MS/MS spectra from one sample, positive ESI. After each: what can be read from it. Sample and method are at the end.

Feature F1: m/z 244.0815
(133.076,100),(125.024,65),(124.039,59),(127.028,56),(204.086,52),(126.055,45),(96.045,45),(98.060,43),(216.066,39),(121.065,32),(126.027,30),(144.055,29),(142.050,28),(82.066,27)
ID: Best ion formula, uncertain: C10H14NO6+. RT = 8.0 min

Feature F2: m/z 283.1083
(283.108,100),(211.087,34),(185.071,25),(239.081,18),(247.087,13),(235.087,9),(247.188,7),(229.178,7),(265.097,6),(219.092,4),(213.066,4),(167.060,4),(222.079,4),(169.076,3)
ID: Neutral losses: 2 H2O to 247.087, CH2O2 + H2O to 219.092. Likely formula C16H14N2O3 ([M+H]+, ion C16H15N2O3+). RT = 8.0 min

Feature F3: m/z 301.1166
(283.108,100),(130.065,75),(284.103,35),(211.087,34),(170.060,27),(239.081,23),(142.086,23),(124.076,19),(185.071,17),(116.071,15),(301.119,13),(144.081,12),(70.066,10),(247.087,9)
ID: Reads as metal adduct ion. RT = 8.1 min

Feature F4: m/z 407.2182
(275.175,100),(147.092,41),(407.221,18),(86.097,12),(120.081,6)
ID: Neutral losses: C5H8O4 to 275.175. Best ion formula, uncertain: C21H31N2O6+. RT = 8.2 min

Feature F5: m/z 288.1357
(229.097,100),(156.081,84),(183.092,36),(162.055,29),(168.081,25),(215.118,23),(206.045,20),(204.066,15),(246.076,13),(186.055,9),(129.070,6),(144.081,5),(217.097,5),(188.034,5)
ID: Fragments with one fitting formula: 156.081 C11H10N+, 144.081 C10H10N+, 129.070 C10H9+. RT = 8.2 min

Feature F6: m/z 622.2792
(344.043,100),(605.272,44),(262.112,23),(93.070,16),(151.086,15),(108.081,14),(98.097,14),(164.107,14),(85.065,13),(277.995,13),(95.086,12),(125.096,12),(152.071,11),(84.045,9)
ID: Fragments with one fitting formula: 164.107 C10H14NO+, 151.086 C8H11N2O+, 125.096 C8H13O+, 108.081 C7H10N+, 98.097 C6H12N+, 95.086 C7H11+, 93.070 C7H9+, 85.065 C5H9O+. RT = 8.3 min

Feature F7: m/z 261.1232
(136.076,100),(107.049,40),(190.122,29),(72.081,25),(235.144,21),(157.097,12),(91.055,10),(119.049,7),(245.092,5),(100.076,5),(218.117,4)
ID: Likely formula C14H16N2O3 ([M+H]+, ion C14H17N2O3+). RT = 8.3 min

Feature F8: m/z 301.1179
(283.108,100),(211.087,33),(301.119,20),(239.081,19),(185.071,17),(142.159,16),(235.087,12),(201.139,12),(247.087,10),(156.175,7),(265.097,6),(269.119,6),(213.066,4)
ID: Neutral losses: H2O to 283.108. Tentatively 3,4,5-trihydroxy-1-(9H-pyrido[3,4-b]indol-1-yl)pentan-1-one, O=C(CC(O)C(O)CO)c1nccc2c1[nH]c1ccccc12 (C16H16N2O4, [M+H]+). RT = 8.3 min.
Chance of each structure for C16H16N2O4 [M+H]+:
  3,4,5-trihydroxy-1-(9H-pyrido[3,4-b]indol-1-yl)pentan-1-one, O=C(CC(O)C(O)CO)c1nccc2c1[nH]c1ccccc12: 0.61
  3,4,5-trihydroxy-2-(9H-pyrido[3,4-b]indol-1-yl)pentanal, O=CC(c1nccc2c1[nH]c1ccccc12)C(O)C(O)CO: 0.03
  not listed: 0.36

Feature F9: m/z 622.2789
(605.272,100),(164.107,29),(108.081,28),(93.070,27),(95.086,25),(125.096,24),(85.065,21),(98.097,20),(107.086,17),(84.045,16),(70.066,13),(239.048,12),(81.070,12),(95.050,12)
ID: Fragments with one fitting formula: 164.107 C10H14NO+, 125.096 C8H13O+, 108.081 C7H10N+, 107.086 C8H11+, 98.097 C6H12N+, 95.086 C7H11+, 93.070 C7H9+, 84.045 C4H6NO+. Often a marker: 84.045 (glutamate or glutamine fragment); isomers are possible. RT = 8.3 min

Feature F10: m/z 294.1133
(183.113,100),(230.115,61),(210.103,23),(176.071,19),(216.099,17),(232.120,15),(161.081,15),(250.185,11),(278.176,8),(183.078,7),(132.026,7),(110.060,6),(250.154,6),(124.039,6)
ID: Fragments with one fitting formula: 161.081 C7H13O4+, 124.039 C6H6NO2+, 110.060 C6H8NO+. RT = 8.4 min

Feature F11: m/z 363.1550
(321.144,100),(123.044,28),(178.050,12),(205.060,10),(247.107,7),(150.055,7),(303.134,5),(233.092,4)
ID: Neutral losses: C2H2O to 321.144. Best ion formula, uncertain: C18H23N2O6+. RT = 8.4 min

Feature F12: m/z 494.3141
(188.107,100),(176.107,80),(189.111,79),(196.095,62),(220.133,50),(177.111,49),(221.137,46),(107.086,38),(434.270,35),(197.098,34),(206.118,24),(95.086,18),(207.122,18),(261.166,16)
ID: Fragments with one fitting formula: 107.086 C8H11+, 95.086 C7H11+. RT = 8.5 min

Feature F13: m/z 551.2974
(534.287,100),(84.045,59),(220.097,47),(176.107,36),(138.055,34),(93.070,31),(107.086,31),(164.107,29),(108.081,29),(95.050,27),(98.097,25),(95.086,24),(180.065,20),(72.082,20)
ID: Fragments with one fitting formula: 164.107 C10H14NO+, 138.055 C7H8NO2+, 108.081 C7H10N+, 107.086 C8H11+, 98.097 C6H12N+, 95.086 C7H11+, 95.050 C6H7O+, 93.070 C7H9+. RT = 8.6 min

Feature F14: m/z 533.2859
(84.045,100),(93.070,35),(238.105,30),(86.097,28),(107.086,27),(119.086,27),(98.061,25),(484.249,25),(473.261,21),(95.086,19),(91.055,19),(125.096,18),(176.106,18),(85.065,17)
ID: Fragments with one fitting formula: 125.096 C8H13O+, 119.086 C9H11+, 107.086 C8H11+, 98.061 C5H8NO+, 95.086 C7H11+, 93.070 C7H9+, 86.097 C5H12N+, 84.045 C4H6NO+. Often a marker: 86.097 (leucine or isoleucine immonium), 84.045 (glutamate or glutamine fragment); isomers are possible. RT = 8.6 min

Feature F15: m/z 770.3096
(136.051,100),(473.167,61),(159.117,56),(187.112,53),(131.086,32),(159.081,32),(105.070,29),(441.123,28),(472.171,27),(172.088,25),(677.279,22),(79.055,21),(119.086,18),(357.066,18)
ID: Fragments with one fitting formula: 159.117 C12H15+, 131.086 C10H11+, 119.086 C9H11+, 105.070 C8H9+. RT = 8.7 min

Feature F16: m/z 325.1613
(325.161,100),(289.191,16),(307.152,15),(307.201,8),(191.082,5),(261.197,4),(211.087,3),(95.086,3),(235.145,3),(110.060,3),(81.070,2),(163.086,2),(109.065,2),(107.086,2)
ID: Neutral losses: H2O to 307.152. Fragments with one fitting formula: 110.060 C6H8NO+, 109.065 C7H9O+, 107.086 C8H11+, 95.086 C7H11+, 81.070 C6H9+. RT = 8.7 min

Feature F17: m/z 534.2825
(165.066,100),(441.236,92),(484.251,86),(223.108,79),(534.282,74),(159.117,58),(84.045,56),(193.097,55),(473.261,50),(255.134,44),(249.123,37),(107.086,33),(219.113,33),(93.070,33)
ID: Fragments with one fitting formula: 159.117 C12H15+, 107.086 C8H11+, 93.070 C7H9+, 84.045 C4H6NO+. Often a marker: 84.045 (glutamate or glutamine fragment); isomers are possible. RT = 8.7 min

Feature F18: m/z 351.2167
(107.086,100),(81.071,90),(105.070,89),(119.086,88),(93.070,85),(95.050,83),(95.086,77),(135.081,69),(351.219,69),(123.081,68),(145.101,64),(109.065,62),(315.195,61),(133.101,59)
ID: Neutral losses: 2 H2O to 315.195. Best ion formula, uncertain: C20H31O5+. RT = 8.7 min

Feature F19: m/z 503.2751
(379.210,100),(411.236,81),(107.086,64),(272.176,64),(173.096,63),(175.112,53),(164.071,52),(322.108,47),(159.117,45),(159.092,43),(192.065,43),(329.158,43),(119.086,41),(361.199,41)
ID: Fragments with one fitting formula: 173.096 C12H13O+, 159.117 C12H15+, 159.092 C10H11N2+, 119.086 C9H11+, 107.086 C8H11+. Often a marker: 159.092 (tryptophan immonium); isomers are possible. RT = 8.7 min

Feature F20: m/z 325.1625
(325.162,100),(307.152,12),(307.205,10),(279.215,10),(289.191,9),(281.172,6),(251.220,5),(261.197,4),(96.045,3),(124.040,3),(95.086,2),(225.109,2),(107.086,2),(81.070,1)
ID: Neutral losses: H2O to 307.152. Best ion formula, uncertain: C15H26NaO6+. This spectrum alone may not be enough to confirm it. RT = 8.8 min

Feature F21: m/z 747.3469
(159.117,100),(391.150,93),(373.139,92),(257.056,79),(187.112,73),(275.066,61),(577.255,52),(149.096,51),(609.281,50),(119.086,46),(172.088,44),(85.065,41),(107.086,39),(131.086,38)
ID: Fragments with one fitting formula: 159.117 C12H15+, 149.096 C10H13O+, 131.086 C10H11+, 119.086 C9H11+, 107.086 C8H11+, 85.065 C5H9O+. RT = 8.8 min

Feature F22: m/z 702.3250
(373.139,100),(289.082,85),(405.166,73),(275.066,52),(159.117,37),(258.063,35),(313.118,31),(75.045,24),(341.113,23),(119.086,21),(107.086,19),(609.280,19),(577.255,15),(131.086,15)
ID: Fragments with one fitting formula: 159.117 C12H15+, 131.086 C10H11+, 119.086 C9H11+, 107.086 C8H11+. RT = 8.8 min

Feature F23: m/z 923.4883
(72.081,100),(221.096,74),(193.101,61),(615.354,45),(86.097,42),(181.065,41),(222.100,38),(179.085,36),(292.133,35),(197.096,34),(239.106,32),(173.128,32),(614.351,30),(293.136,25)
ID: Fragments with one fitting formula: 173.128 C8H17N2O2+, 86.097 C5H12N+. Often a marker: 86.097 (leucine or isoleucine immonium); isomers are possible. RT = 8.9 min

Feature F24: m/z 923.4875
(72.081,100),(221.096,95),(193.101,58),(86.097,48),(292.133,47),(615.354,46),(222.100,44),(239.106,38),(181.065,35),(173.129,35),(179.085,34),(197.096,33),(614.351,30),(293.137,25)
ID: Fragments with one fitting formula: 173.129 C8H17N2O2+, 86.097 C5H12N+. Often a marker: 86.097 (leucine or isoleucine immonium); isomers are possible. RT = 8.9 min

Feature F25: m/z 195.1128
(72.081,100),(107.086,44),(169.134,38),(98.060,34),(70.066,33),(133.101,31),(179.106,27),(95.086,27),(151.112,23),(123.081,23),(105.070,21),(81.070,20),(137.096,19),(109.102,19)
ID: Best ion formula, uncertain: C10H15N2O2+. RT = 8.9 min

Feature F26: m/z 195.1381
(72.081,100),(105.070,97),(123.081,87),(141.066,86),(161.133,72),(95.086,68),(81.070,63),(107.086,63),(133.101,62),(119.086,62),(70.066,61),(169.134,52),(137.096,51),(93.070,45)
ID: Fragments with one fitting formula: 161.133 C12H17+, 133.101 C10H13+, 123.081 C8H11O+, 119.086 C9H11+, 107.086 C8H11+, 105.070 C8H9+, 95.086 C7H11+, 81.070 C6H9+. RT = 9.0 min

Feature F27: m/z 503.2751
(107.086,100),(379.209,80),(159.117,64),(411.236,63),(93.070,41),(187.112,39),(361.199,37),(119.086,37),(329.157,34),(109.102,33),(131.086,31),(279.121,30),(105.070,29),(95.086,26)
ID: Fragments with one fitting formula: 159.117 C12H15+, 131.086 C10H11+, 119.086 C9H11+, 109.102 C8H13+, 107.086 C8H11+, 105.070 C8H9+, 95.086 C7H11+, 93.070 C7H9+. Tentative formulas, best first: C23H45NaO8P+, score 0.34. RT = 9.0 min

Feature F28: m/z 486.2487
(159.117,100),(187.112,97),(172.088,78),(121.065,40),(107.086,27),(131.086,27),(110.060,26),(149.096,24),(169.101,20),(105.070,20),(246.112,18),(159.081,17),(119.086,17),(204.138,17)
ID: Best ion formula, uncertain: C27H36NO7+. RT = 9.0 min

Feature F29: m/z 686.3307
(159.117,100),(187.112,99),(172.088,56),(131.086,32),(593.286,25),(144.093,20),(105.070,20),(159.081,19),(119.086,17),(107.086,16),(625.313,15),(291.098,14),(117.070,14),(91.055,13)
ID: Fragments with one fitting formula: 159.117 C12H15+, 131.086 C10H11+, 119.086 C9H11+, 117.070 C9H9+, 107.086 C8H11+, 105.070 C8H9+, 91.055 C7H7+. RT = 9.1 min

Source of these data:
Source: Streptomyces sp. 11-1-2
Instrument: Q Exactive
Sample metadata: genotype: wild type; strain: 11-1-2; time: 14 days; medium: yeast extract-malt extract-starch agar; material: agar culture ethyl acetate extract
Data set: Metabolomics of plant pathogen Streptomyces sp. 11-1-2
Tags: Streptomyces, Phytotoxin, Plant pathogen, metabolomics
